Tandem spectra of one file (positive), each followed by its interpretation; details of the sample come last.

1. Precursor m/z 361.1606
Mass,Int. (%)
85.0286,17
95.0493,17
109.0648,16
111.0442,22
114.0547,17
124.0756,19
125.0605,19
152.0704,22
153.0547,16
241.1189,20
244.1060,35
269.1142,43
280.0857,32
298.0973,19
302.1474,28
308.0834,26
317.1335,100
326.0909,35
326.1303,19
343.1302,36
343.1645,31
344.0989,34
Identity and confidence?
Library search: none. No formula scored well. By mass alone: 153.0547 C8H9O3+, 152.0704 C8H10NO2+, 124.0756 C7H10NO+, 114.0547 C5H8NO2+, 111.0442 C6H7O2+, 109.0648 C7H9O+, 95.0493 C6H7O+, 85.0286 C4H5O2+. Observed at 1.0 min.

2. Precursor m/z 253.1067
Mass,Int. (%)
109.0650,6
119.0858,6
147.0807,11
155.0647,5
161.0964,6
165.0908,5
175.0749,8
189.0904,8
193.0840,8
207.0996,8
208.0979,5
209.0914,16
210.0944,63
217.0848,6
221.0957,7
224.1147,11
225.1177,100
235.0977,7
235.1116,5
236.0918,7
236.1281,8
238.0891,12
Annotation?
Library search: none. No formula scored well. By mass alone: 119.0858 C9H11+, 109.0650 C7H9O+. Observed at 3.6 min.

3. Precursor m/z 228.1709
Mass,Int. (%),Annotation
101.0599,42,C5H9O2+ loss of C6H13N3
118.0865,5,C5H12NO2+ loss of C6H10N2
137.0235,6,
141.0544,3,
147.0807,4,
149.0963,3,C10H13O+ loss of CH9N3O
150.0906,3,C9H12NO+ loss of C2H10N2O
151.0757,6,
160.1084,69,C6H14N3O2+ loss of C5H8
165.0914,15,
168.1017,6,C9H14NO2+ loss of C2H8N2
175.0756,4,
182.1172,3,C10H16NO2+ loss of CH6N2
193.0862,36,
196.0966,7,
210.1124,4,
211.0969,20,
228.1721,100,precursor
Identity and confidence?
Likely formula C11H21N3O2 ([M+H]+, ion C11H22N3O2+). Likely class: Fatty Acyls. Observed at 4.5 min.
Possible structures for C11H21N3O2 [M+H]+ (probability): COC(=O)CCCN(CC=C(C)C)C(=N)N (in silico) (14%); not listed (86%)

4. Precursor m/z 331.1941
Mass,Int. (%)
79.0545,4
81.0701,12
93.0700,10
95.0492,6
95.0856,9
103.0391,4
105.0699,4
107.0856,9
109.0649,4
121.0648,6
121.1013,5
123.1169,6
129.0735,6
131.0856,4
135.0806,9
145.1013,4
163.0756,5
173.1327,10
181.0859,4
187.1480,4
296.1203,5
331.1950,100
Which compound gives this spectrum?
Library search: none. Formula candidates: C17H31O4S+ (score 0.43, explains 96%). By mass alone: 173.1327 C13H17+, 131.0856 C10H11+, 123.1169 C9H15+, 121.1013 C9H13+, 121.0648 C8H9O+, 109.0649 C7H9O+, 107.0856 C8H11+, 105.0699 C8H9+, 103.0391 C4H7O3+, 95.0856 C7H11+, 95.0492 C6H7O+, 93.0700 C7H9+, 81.0701 C6H9+, 79.0545 C6H7+. Observed at 4.5 min.

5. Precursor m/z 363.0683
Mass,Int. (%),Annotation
84.0446,22,C4H6NO+
87.0442,7,C4H7O2+
90.0550,7,C3H8NO2+
112.0394,69,C5H6NO2+
126.0551,6,C6H8NO2+
142.0500,8,C6H8NO3+
144.0657,91,C6H10NO3+
154.0500,12,C7H8NO3+
170.0273,12,C7H8NO2S+ loss of C6H11NO4S
181.0612,7,C8H9N2O3+ loss of C5H10O3S2
198.0221,38,C8H8NO3S+ loss of C5H11NO3S
222.0257,9,C7H12NO3S2+ loss of C6H7NO3
223.0718,7,C10H11N2O4+ loss of C3H8O2S2
226.0171,12,C9H8NO4S+ loss of C4H11NO2S
246.0257,9,C9H12NO3S2+ loss of C4H7NO3
257.0922,12,
271.1075,16,
299.1603,6,
303.1329,10,
315.0649,100,C12H15N2O6S+ loss of CH4S
331.1288,20,
345.1721,8,
Best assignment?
Likely formula C13H18N2O6S2 ([M+H]+, ion C13H19N2O6S2+). Observed at 5.4 min.

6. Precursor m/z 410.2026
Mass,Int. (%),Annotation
97.0285,6,C5H5O2+
111.0806,100,C7H11O+
243.1226,31,C12H19O5+ loss of C5H13NO5
255.1388,4,
283.1338,4,
301.1443,5,
311.1652,5,
315.1235,5,
315.1597,4,
329.1391,8,
329.1761,7,
347.1497,8,
357.1337,6,
357.1710,9,
361.1289,4,
375.1441,16,
375.1826,13,
393.1552,14,
393.1945,6,
Which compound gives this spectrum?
Likely formula C17H28O10 ([M+NH4]+, ion C17H32NO10+). Observed at 6.0 min.

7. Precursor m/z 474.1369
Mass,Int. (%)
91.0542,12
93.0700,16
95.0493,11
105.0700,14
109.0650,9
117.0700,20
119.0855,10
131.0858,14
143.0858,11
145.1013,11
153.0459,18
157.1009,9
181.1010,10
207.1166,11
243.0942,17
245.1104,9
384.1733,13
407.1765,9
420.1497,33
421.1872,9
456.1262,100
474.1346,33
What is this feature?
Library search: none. No formula scored well. Neutral losses: H2O to 456.1262. By mass alone: 157.1009 C12H13+, 143.0858 C11H11+, 131.0858 C10H11+, 119.0855 C9H11+, 117.0700 C9H9+, 109.0650 C7H9O+, 105.0700 C8H9+, 95.0493 C6H7O+, 93.0700 C7H9+, 91.0542 C7H7+. Observed at 6.3 min.

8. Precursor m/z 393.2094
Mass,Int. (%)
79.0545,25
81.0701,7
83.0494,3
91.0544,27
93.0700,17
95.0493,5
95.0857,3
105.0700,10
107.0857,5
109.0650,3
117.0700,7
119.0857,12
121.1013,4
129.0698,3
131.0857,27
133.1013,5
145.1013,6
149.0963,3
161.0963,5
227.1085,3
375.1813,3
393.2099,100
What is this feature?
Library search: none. Formula candidates: C22H33O4S+ (score 0.61, explains 94%); C16H34NaO9+ (score 0.11, explains 94%). Assuming C22H33O4S+: peaks explained: 161.0963 C11H13O+, 149.0963 C10H13O+, 131.0857 C10H11+, 129.0698 C10H9+, 121.1013 C9H13+, 119.0857 C9H11+, 117.0700 C9H9+, 109.0650 C7H9O+, 107.0857 C8H11+, 105.0700 C8H9+, 95.0857 C7H11+, 95.0493 C6H7O+, 93.0700 C7H9+, 91.0544 C7H7+, 83.0494 C5H7O+, 81.0701 C6H9+, 79.0545 C6H7+. Observed at 6.4 min.

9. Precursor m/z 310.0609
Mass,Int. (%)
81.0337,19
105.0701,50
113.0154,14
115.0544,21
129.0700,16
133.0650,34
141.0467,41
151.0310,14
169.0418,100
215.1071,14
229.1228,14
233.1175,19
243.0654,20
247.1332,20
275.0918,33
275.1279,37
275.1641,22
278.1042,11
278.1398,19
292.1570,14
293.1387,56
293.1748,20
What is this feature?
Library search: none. No formula scored well. Neutral losses: C2H8NO4P to 169.0418. By mass alone: 129.0700 C10H9+, 115.0544 C9H7+, 105.0701 C8H9+, 81.0337 C5H5O+. Observed at 6.7 min.

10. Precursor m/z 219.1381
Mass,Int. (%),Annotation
105.0700,5,C8H9+ loss of C6H10O2
117.0700,4,C9H9+ loss of C5H10O2
119.0858,7,C9H11+ loss of C5H8O2
131.0493,10,C9H7O+ loss of C5H12O
131.0857,18,C10H11+ loss of C4H8O2
133.1012,5,
145.0649,4,C10H9O+ loss of C4H10O
145.1015,17,
159.0444,100,
159.0804,18,C11H11O+ loss of C3H8O
159.1171,12,C12H15+ loss of C2H4O2
161.0965,4,C11H13O+ loss of C3H6O
173.0967,5,C12H13O+ loss of C2H6O
173.1327,42,C13H17+ loss of CH2O2
177.0917,6,C11H13O2+ loss of C3H6
191.1068,7,C12H15O2+ loss of C2H4
191.1433,10,C13H19O+ loss of CO
201.1274,6,C14H17O+ loss of H2O
219.1381,42,precursor
Identity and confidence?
Composition C14H19O2+; not identified further. Observed at 7.3 min.

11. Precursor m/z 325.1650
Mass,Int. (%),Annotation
83.0493,23,C5H7O+
95.0856,13,C7H11+
97.0649,23,C6H9O+
100.0759,32,
101.0791,12,
107.0858,12,C8H11+
109.0649,12,C7H9O+
137.0599,20,C8H9O2+ loss of C9H16O4
145.1013,13,
159.1170,14,C12H15+ loss of C5H10O6
173.0960,18,C12H13O+ loss of C5H12O5
187.1119,25,C13H15O+ loss of C4H10O5
191.1069,19,C12H15O2+ loss of C5H10O4
205.1226,54,C13H17O2+ loss of C4H8O4
215.1069,32,C14H15O2+ loss of C3H10O4
233.1174,100,C14H17O3+ loss of C3H8O3
247.1329,20,C15H19O3+ loss of C2H6O3
261.1107,12,
265.1439,91,C15H21O4+ loss of C2H4O2
275.1282,18,C16H19O4+ loss of CH6O2
293.1376,29,
325.1651,63,precursor
What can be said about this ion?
Likely formula C17H24O6 ([M+H]+, ion C17H25O6+). Observed at 7.9 min.

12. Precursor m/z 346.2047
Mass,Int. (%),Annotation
85.0650,31,C5H9O+
107.0856,20,C8H11+
110.0603,26,C6H8NO+
128.0707,19,C6H10NO2+
143.1069,22,C8H15O2+
158.0636,29,C7H12NOS+ loss of C10H20O3
176.0743,100,C7H14NO2S+ loss of C10H18O2
177.0909,15,C11H13O2+ loss of C6H19NO2S
191.1074,15,
194.0849,66,C7H16NO3S+ loss of C10H16O
195.1016,19,C11H15O3+ loss of C6H17NOS
205.0861,24,
219.1016,18,
227.2201,23,
237.1097,16,
265.1080,20,
279.1598,15,
297.1342,26,
298.2018,41,C16H28NO4+ loss of CH4S
328.1940,28,C17H30NO3S+ loss of H2O
329.1759,14,
346.2046,78,precursor
Best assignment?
Tentative composition C17H32NO4S+. A better scan would help confirm this. Observed at 8.1 min.

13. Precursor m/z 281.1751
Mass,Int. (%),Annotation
93.0700,39,C7H9+ loss of C9H16O4
119.0858,43,C9H11+ loss of C7H14O4
121.1014,39,C9H13+ loss of C7H12O4
133.1014,55,
147.1171,39,C11H15+ loss of C5H10O4
151.0756,43,C9H11O2+ loss of C7H14O2
157.1014,39,
161.0964,64,C11H13O+ loss of C5H12O3
175.1123,41,C12H15O+ loss of C4H10O3
179.1070,67,C11H15O2+ loss of C5H10O2
189.0912,57,
189.1277,51,C13H17O+ loss of C3H8O3
203.1072,49,C13H15O2+ loss of C3H10O2
203.1437,41,C14H19O+ loss of C2H6O3
207.1016,65,C12H15O3+ loss of C4H10O
221.1177,100,C13H17O3+ loss of C3H8O
221.1530,70,C14H21O2+ loss of C2H4O2
245.1542,61,C16H21O2+ loss of 2 H2O
249.1124,51,
249.1485,46,C15H21O3+ loss of CH4O
263.1644,100,C16H23O3+ loss of H2O
281.1759,63,precursor
Identity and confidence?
Likely formula C16H24O4 ([M+H]+, ion C16H25O4+). Observed at 8.3 min.

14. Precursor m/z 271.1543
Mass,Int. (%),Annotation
105.0700,9,C8H9+ loss of C6H14O5
107.0857,7,C8H11+ loss of C6H12O5
115.0392,24,C5H7O3+ loss of C9H16O2
119.0857,46,C9H11+ loss of C5H12O5
133.1013,27,
137.0963,9,C9H13O+ loss of C5H10O4
147.0806,19,C10H11O+ loss of C4H12O4
151.1119,8,C10H15O+ loss of C4H8O4
161.0963,61,C11H13O+ loss of C3H10O4
163.1119,6,C11H15O+ loss of C3H8O4
165.0913,21,C10H13O2+ loss of C4H10O3
179.1069,79,C11H15O2+ loss of C3H8O3
189.0912,63,C12H13O2+ loss of C2H10O3
193.1225,26,C12H17O2+ loss of C2H6O3
207.1018,30,C12H15O3+ loss of C2H8O2
211.1322,19,C12H19O3+ loss of C2H4O2
215.1071,8,
221.1175,22,C13H17O3+ loss of CH6O2
225.1483,21,C13H21O3+ loss of CH2O2
226.1523,100,
239.1282,9,C13H19O4+ loss of CH4O
271.1543,60,precursor
Annotation?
Likely formula C14H22O5 ([M+H]+, ion C14H23O5+). Observed at 8.4 min.

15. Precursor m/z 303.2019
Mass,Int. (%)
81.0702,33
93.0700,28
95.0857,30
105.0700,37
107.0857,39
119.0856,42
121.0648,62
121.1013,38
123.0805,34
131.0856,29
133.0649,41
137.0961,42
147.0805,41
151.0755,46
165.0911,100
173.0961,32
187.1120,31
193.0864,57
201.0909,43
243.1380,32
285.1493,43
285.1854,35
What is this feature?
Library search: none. No formula scored well. By mass alone: 95.0857 C7H11+, 93.0700 C7H9+, 81.0702 C6H9+. Observed at 8.9 min.

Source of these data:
Source given for the study: Ocean Environmental Samples
Acquired on: Q Exactive
Sample: method: Q Exactive LC-MS
Data set: 220420 PlumesBlooms EnvMetabOrbi
